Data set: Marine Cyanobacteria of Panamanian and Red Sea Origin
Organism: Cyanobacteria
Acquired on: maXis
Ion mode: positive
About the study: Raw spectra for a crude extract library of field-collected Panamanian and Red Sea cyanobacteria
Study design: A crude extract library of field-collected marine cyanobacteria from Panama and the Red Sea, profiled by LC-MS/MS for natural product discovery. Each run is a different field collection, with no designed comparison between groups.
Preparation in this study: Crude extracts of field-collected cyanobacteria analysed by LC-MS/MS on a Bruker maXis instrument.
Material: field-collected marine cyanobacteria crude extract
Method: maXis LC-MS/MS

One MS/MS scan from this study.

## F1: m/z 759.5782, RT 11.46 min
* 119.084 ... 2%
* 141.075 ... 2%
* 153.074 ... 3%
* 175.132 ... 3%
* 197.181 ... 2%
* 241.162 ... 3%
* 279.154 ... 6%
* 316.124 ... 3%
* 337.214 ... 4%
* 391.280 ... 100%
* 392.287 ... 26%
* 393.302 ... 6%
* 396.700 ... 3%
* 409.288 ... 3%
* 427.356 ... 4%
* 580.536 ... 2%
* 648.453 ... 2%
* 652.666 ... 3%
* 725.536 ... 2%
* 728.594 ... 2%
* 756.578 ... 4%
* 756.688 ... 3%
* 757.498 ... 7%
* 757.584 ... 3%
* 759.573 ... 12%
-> Ion formula probably C44H80NaO8+. This scan alone may not settle the call. Confidence 0.76.
Fragment ions: m/z 759.573 precursor; m/z 279.154 C14H24NaO4+
